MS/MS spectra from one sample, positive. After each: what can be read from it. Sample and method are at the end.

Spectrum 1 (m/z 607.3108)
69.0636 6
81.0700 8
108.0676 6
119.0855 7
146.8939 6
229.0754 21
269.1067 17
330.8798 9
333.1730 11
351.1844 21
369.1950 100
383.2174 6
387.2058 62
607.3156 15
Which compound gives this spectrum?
C33H43N4O7+; most likely C33H42N4O7 as [M+H]+. No structure assigned. This scan alone may not settle the call. Retention time: 229 s.
Fragment ions: m/z 607.3156 precursor | m/z 387.2058 C25H27N2O2+ | m/z 383.2174 C19H31N2O6+ | m/z 369.1950 C22H27NO4+• | m/z 351.1844 C22H25NO3+• | m/z 333.1730 C22H23NO2+• | m/z 269.1067 C19H13N2+ | m/z 229.0754 C16H9N2+ | m/z 119.0855 C9H11+ | m/z 81.0700 C6H9+

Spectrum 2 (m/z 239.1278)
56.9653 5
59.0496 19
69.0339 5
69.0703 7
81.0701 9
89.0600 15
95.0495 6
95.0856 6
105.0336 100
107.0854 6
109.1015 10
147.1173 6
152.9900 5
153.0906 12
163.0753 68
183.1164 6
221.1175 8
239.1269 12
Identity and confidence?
The ion is C13H19O4+. This scan alone may not settle the call. Retention time: 223 s.
Fragment ions: m/z 239.1269 precursor | m/z 221.1175 C13H17O3+ loss of H2O | m/z 163.0753 C10H11O2+ loss of C3H8O2 | m/z 153.0906 C9H13O2+ loss of C4H6O2 | m/z 147.1173 C11H15+ loss of C2H4O4 | m/z 109.1015 C8H13+ | m/z 107.0854 C8H11+ | m/z 105.0336 C7H5O+ | m/z 95.0856 C7H11+ | m/z 95.0495 C6H7O+ | m/z 89.0600 C4H9O2+ | m/z 81.0701 C6H9+ | m/z 69.0703 C5H9+ | m/z 69.0339 C4H5O+ | m/z 59.0496 C3H7O+

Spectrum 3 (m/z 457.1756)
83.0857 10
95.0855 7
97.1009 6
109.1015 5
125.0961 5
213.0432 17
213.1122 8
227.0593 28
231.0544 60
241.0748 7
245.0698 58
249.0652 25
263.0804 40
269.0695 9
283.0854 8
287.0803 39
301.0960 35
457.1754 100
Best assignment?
Low-mass fragments fit 125.0961 C8H13O+, 109.1015 C8H13+, 97.1009 C7H13+, 95.0855 C7H11+, 83.0857 C6H11+. Formula candidates: C19H29N4O7S+, score 0.25. Retention time: 227 s.

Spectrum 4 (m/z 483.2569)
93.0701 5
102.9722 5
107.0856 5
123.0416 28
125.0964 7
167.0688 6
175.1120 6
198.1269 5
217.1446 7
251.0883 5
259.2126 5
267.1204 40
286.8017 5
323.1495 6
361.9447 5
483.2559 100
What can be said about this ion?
Best ion formula, uncertain: C23H40NaO9+. Another ion of the same compound would help confirm this. Retention time: 229 s.
Fragment ions: m/z 483.2559 precursor | m/z 267.1204 C12H20NaO5+ | m/z 251.0883 C11H16NaO5+ | m/z 217.1446 C11H21O4+ | m/z 175.1120 C12H15O+ | m/z 167.0688 C7H12NaO3+ | m/z 125.0964 C8H13O+ | m/z 123.0416 C5H8NaO2+ | m/z 107.0856 C8H11+ | m/z 93.0701 C7H9+

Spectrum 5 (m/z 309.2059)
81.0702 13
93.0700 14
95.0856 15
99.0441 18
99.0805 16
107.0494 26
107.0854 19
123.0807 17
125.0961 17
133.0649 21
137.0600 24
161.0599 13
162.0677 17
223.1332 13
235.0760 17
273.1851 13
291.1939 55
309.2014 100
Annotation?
Neutral losses: 2 H2O to 273.1851. Low-mass fragments fit 137.0600 C8H9O2+, 125.0961 C8H13O+, 123.0807 C8H11O+, 107.0854 C8H11+, 107.0494 C7H7O+, 99.0805 C6H11O+, 99.0441 C5H7O2+, 95.0856 C7H11+, 93.0700 C7H9+, 81.0702 C6H9+. Retention time: 219 s.

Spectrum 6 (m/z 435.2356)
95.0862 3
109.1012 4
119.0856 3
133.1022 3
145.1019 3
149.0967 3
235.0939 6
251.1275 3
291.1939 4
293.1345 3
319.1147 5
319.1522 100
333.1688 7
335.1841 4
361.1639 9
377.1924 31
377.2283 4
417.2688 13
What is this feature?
Best ion formula, uncertain: C22H36NaO7+. Retention time: 227 s.
Fragment ions: m/z 335.1841 C17H28NaO5+ | m/z 319.1522 C16H24NaO5+ | m/z 319.1147 C15H20NaO6+ | m/z 291.1939 C16H28NaO3+ | m/z 235.0939 C11H16NaO4+

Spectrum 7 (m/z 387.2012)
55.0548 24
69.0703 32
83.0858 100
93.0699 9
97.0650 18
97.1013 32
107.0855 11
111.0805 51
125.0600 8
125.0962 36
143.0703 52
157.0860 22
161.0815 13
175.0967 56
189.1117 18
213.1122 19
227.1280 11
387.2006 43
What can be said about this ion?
Best ion formula, uncertain: C19H31O8+. Retention time: 214 s.
Fragment ions: m/z 387.2006 precursor | m/z 227.1280 C12H19O4+ | m/z 213.1122 C11H17O4+ | m/z 189.1117 C9H17O4+ | m/z 175.0967 C8H15O4+ | m/z 161.0815 C7H13O4+ | m/z 157.0860 C8H13O3+ | m/z 143.0703 C7H11O3+ | m/z 125.0962 C8H13O+ | m/z 125.0600 C7H9O2+ | m/z 111.0805 C7H11O+ | m/z 107.0855 C8H11+ | m/z 97.1013 C7H13+ | m/z 97.0650 C6H9O+ | m/z 93.0699 C7H9+ | m/z 83.0858 C6H11+ | m/z 69.0703 C5H9+ | m/z 55.0548 C4H7+

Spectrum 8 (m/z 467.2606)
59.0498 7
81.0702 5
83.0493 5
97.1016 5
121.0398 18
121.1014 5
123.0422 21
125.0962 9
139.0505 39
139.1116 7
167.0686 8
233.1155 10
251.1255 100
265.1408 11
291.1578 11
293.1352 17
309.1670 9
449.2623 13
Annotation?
Best ion formula, uncertain: C23H40NaO8+. Retention time: 226 s.
Fragment ions: m/z 309.1670 C15H26NaO5+ | m/z 291.1578 C15H24NaO4+ | m/z 265.1408 C13H22NaO4+ | m/z 251.1255 C12H20NaO4+ | m/z 233.1155 C12H18NaO3+ | m/z 167.0686 C7H12NaO3+ | m/z 139.1116 C9H15O+ | m/z 125.0962 C8H13O+ | m/z 123.0422 C5H8NaO2+ | m/z 121.1014 C9H13+ | m/z 97.1016 C7H13+ | m/z 83.0493 C5H7O+ | m/z 81.0702 C6H9+ | m/z 59.0498 C3H7O+

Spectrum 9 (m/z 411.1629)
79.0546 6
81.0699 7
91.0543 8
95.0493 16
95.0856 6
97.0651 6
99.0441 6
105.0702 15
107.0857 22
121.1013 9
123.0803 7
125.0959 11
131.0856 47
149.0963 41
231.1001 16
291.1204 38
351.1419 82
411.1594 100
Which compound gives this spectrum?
Neutral losses: C2H4O2 to 351.1419, C6H12O6 to 231.1001. Low-mass fragments fit 149.0963 C10H13O+, 131.0856 C10H11+, 125.0959 C8H13O+, 123.0803 C8H11O+, 121.1013 C9H13+, 107.0857 C8H11+, 105.0702 C8H9+, 99.0441 C5H7O2+, 97.0651 C6H9O+, 95.0856 C7H11+, 95.0493 C6H7O+, 91.0543 C7H7+, 81.0699 C6H9+, 79.0546 C6H7+. Formula candidates: C24H27O4S+, score 0.45; C18H28NaO9+, score 0.37. Retention time: 215 s.

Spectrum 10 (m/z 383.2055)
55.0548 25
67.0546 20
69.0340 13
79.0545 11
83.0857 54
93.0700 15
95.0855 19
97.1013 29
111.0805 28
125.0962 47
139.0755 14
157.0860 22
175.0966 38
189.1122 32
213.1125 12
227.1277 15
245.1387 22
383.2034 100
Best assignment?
Low-mass fragments fit 157.0860 C8H13O3+, 139.0755 C8H11O2+, 125.0962 C8H13O+, 111.0805 C7H11O+, 97.1013 C7H13+, 95.0855 C7H11+, 93.0700 C7H9+, 83.0857 C6H11+, 79.0545 C6H7+, 69.0340 C4H5O+, 67.0546 C5H7+. Formula candidates: C20H31O7+, score 0.26. Retention time: 226 s.

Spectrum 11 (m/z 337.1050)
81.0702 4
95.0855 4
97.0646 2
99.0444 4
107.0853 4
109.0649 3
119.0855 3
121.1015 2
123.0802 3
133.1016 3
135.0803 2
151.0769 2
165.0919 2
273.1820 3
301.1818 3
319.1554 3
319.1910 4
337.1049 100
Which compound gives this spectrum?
Best ion formula, uncertain: C18H18NaO5+. Retention time: 230 s.
Fragment ions: m/z 337.1049 precursor | m/z 165.0919 C10H13O2+ | m/z 135.0803 C9H11O+ | m/z 133.1016 C10H13+ | m/z 123.0802 C8H11O+ | m/z 121.1015 C9H13+ | m/z 119.0855 C9H11+ | m/z 109.0649 C7H9O+ | m/z 107.0853 C8H11+ | m/z 99.0444 C5H7O2+ | m/z 97.0646 C6H9O+ | m/z 95.0855 C7H11+ | m/z 81.0702 C6H9+

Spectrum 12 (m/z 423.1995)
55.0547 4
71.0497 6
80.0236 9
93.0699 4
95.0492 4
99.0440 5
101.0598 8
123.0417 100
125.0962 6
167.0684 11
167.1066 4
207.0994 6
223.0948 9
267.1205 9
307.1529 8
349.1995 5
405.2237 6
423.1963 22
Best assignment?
Best ion formula, uncertain: C20H32NaO8+. Another ion of the same compound would help confirm this. Retention time: 213 s.
Fragment ions: m/z 423.1963 precursor | m/z 349.1995 C18H30NaO5+ loss of C2H2O3 | m/z 267.1205 C12H20NaO5+ | m/z 223.0948 C10H16NaO4+ | m/z 207.0994 C10H16NaO3+ | m/z 167.1066 C10H15O2+ | m/z 167.0684 C7H12NaO3+ | m/z 125.0962 C8H13O+ | m/z 123.0417 C5H8NaO2+ | m/z 101.0598 C5H9O2+ | m/z 99.0440 C5H7O2+ | m/z 95.0492 C6H7O+ | m/z 93.0699 C7H9+ | m/z 71.0497 C4H7O+ | m/z 55.0547 C4H7+

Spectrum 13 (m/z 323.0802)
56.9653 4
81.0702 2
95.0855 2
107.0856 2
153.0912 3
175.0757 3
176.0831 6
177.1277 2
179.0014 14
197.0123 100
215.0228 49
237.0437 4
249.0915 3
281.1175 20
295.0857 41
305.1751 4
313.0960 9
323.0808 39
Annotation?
Likely metal adduct ion. Retention time: 224 s.

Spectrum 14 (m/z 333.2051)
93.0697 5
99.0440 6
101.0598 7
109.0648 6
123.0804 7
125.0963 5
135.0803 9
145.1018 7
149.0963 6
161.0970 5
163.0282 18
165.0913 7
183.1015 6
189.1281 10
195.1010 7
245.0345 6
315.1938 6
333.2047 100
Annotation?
The ion is C20H29O4+. This scan alone may not settle the call. Retention time: 221 s.
Fragment ions: m/z 333.2047 precursor | m/z 195.1010 C11H15O3+ | m/z 189.1281 C13H17O+ | m/z 183.1015 C10H15O3+ | m/z 165.0913 C10H13O2+ | m/z 161.0970 C11H13O+ | m/z 149.0963 C10H13O+ | m/z 145.1018 C11H13+ | m/z 135.0803 C9H11O+ | m/z 125.0963 C8H13O+ | m/z 123.0804 C8H11O+ | m/z 109.0648 C7H9O+ | m/z 101.0598 C5H9O2+ | m/z 99.0440 C5H7O2+ | m/z 93.0697 C7H9+

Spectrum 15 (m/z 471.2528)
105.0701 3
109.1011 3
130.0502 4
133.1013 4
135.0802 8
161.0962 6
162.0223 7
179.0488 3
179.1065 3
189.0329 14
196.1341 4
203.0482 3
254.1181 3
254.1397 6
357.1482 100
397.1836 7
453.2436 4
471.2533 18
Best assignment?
Formula candidates: C23H39N2O6S+, score 0.83. Under C23H39N2O6S+: assigned ions: 357.1482 C16H25N2O5S+, 254.1397 C13H20NO4+, 162.0223 C5H8NO3S+, 161.0962 C11H13O+, 135.0802 C9H11O+, 130.0502 C5H8NO3+. Retention time: 222 s.

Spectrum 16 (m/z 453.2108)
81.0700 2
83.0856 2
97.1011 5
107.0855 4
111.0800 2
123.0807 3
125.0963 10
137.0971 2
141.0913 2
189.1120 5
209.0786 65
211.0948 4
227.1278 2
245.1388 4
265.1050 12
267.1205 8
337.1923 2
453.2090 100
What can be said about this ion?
C21H34NaO9+; most likely C21H34O9 as [M+Na]+. No structure assigned. Retention time: 225 s.
Fragment ions: m/z 453.2090 precursor | m/z 267.1205 C12H20NaO5+ | m/z 265.1050 C12H18NaO5+ | m/z 245.1388 C12H21O5+ | m/z 211.0948 C9H16NaO4+ | m/z 209.0786 C9H14NaO4+ | m/z 189.1120 C9H17O4+ | m/z 125.0963 C8H13O+ | m/z 123.0807 C8H11O+ | m/z 107.0855 C8H11+ | m/z 97.1011 C7H13+

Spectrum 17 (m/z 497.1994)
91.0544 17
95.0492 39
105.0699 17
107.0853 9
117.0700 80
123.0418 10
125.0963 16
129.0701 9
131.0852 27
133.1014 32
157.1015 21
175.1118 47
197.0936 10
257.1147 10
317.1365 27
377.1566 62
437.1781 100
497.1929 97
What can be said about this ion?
Neutral losses: C2H4O2 to 437.1781, C6H12O6 to 317.1365. Low-mass fragments fit 157.1015 C12H13+, 133.1014 C10H13+, 131.0852 C10H11+, 129.0701 C10H9+, 125.0963 C8H13O+, 117.0700 C9H9+, 107.0853 C8H11+, 105.0699 C8H9+, 95.0492 C6H7O+, 91.0544 C7H7+. Commonly read as 91.0544 (benzyl or tropylium), though other structures fit. Formula candidates: C22H34NaO11+, score 0.39. Retention time: 232 s.

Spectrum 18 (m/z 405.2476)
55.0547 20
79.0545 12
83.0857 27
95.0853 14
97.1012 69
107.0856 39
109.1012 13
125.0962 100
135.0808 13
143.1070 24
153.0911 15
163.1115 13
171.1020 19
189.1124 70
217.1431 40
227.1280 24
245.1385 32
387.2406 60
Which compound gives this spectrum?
Best ion formula, uncertain: C20H37O8+. Retention time: 231 s.
Fragment ions: m/z 245.1385 C12H21O5+ | m/z 227.1280 C12H19O4+ | m/z 217.1431 C11H21O4+ | m/z 189.1124 C9H17O4+ | m/z 171.1020 C9H15O3+ | m/z 163.1115 C11H15O+ | m/z 153.0911 C9H13O2+ | m/z 143.1070 C8H15O2+ | m/z 135.0808 C9H11O+ | m/z 125.0962 C8H13O+ | m/z 109.1012 C8H13+ | m/z 107.0856 C8H11+ | m/z 97.1012 C7H13+ | m/z 95.0853 C7H11+ | m/z 83.0857 C6H11+ | m/z 79.0545 C6H7+ | m/z 55.0547 C4H7+

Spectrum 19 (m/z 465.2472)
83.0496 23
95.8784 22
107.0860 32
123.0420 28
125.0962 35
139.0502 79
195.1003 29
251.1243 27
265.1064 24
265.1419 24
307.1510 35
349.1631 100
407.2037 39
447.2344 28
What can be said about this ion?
Best ion formula, uncertain: C23H38NaO8+. This scan alone may not settle the call. Retention time: 210 s.
Fragment ions: m/z 447.2344 C23H36NaO7+ loss of H2O | m/z 407.2037 C20H32NaO7+ loss of C3H6O | m/z 349.1631 C17H26NaO6+ | m/z 307.1510 C15H24NaO5+ | m/z 265.1419 C13H22NaO4+ | m/z 265.1064 C14H17O5+ | m/z 195.1003 C9H16NaO3+ | m/z 125.0962 C8H13O+ | m/z 123.0420 C5H8NaO2+ | m/z 107.0860 C8H11+ | m/z 83.0496 C5H7O+

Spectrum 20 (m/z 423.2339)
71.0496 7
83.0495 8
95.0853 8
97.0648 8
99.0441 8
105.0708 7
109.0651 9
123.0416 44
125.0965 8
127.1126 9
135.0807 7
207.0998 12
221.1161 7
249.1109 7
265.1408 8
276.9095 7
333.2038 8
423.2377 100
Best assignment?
Best ion formula, uncertain: C21H36NaO7+. This scan alone may not settle the call. Retention time: 225 s.
Fragment ions: m/z 423.2377 precursor | m/z 333.2038 C18H30NaO4+ loss of C3H6O3 | m/z 265.1408 C13H22NaO4+ | m/z 249.1109 C12H18NaO4+ | m/z 207.0998 C10H16NaO3+ | m/z 135.0807 C9H11O+ | m/z 127.1126 C8H15O+ | m/z 125.0965 C8H13O+ | m/z 123.0416 C5H8NaO2+ | m/z 109.0651 C7H9O+ | m/z 105.0708 C8H9+ | m/z 99.0441 C5H7O2+ | m/z 97.0648 C6H9O+ | m/z 95.0853 C7H11+ | m/z 83.0495 C5H7O+ | m/z 71.0496 C4H7O+

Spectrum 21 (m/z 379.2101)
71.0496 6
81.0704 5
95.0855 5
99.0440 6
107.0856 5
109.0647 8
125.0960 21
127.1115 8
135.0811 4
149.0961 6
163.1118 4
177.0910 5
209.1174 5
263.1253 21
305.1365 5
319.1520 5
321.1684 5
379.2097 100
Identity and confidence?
Low-mass fragments fit 163.1118 C11H15O+, 149.0961 C10H13O+, 135.0811 C9H11O+, 127.1115 C8H15O+, 125.0960 C8H13O+, 109.0647 C7H9O+, 107.0856 C8H11+, 99.0440 C5H7O2+, 95.0855 C7H11+, 81.0704 C6H9+, 71.0496 C4H7O+. Retention time: 214 s.

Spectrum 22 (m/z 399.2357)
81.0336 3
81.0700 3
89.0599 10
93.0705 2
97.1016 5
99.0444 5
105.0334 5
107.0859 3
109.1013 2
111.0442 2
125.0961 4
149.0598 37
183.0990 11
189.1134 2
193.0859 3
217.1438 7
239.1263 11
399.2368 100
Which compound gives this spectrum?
C19H36NaO7+; most likely C19H36O7 as [M+Na]+. No structure assigned. Retention time: 219 s.
Fragment ions: m/z 399.2368 precursor | m/z 239.1263 C11H20NaO4+ | m/z 217.1438 C11H21O4+ | m/z 193.0859 C11H13O3+ | m/z 183.0990 C8H16NaO3+ | m/z 149.0598 C9H9O2+ | m/z 125.0961 C8H13O+ | m/z 111.0442 C6H7O2+ | m/z 109.1013 C8H13+ | m/z 107.0859 C8H11+ | m/z 105.0334 C7H5O+ | m/z 99.0444 C5H7O2+ | m/z 97.1016 C7H13+ | m/z 93.0705 C7H9+ | m/z 89.0599 C4H9O2+ | m/z 81.0700 C6H9+ | m/z 81.0336 C5H5O+

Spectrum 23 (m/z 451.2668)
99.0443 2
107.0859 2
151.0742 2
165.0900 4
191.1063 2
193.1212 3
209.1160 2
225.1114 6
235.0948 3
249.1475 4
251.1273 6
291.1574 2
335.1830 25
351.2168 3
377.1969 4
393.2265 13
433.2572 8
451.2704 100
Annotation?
Neutral losses: H2O to 433.2572. Low-mass fragments fit 107.0859 C8H11+, 99.0443 C5H7O2+. Retention time: 220 s.

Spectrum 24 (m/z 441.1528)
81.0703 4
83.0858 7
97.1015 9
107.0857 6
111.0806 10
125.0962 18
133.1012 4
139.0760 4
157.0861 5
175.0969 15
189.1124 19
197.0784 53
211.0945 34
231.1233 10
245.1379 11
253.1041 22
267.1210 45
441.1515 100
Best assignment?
C22H26NaO8+; most likely C22H26O8 as [M+Na]+. No structure assigned. Retention time: 224 s.
Fragment ions: m/z 441.1515 precursor | m/z 267.1210 C12H20NaO5+ | m/z 253.1041 C11H18NaO5+ | m/z 245.1379 C12H21O5+ | m/z 231.1233 C11H19O5+ | m/z 211.0945 C9H16NaO4+ | m/z 197.0784 C8H14NaO4+ | m/z 189.1124 C9H17O4+ | m/z 175.0969 C8H15O4+ | m/z 157.0861 C8H13O3+ | m/z 139.0760 C8H11O2+ | m/z 133.1012 C10H13+ | m/z 125.0962 C8H13O+ | m/z 111.0806 C7H11O+ | m/z 107.0857 C8H11+ | m/z 97.1015 C7H13+ | m/z 83.0858 C6H11+ | m/z 81.0703 C6H9+

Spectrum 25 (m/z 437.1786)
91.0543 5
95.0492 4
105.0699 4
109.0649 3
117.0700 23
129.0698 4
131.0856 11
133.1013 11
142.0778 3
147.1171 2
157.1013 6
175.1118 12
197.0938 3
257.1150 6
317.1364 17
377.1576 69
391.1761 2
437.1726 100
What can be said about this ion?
Neutral losses: C2H4O2 to 377.1576. Low-mass fragments fit 157.1013 C12H13+, 133.1013 C10H13+, 131.0856 C10H11+, 129.0698 C10H9+, 117.0700 C9H9+, 105.0699 C8H9+, 95.0492 C6H7O+, 91.0543 C7H7+. Formula candidates: C20H30NaO9+, score 0.37. Retention time: 231 s.

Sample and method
Source: Homo sapiens
Mass spectrometer: Q Exactive
Sample: clinical group: Staphylococcus aureus device infection; material: skin swab; extract: ethanol-water (1:1); treatment: bacteriophage therapy with antibiotics; time: day 34; method: C18 reverse phase, positive ESI, Q Exactive
Title: Bacteriophage
MassIVE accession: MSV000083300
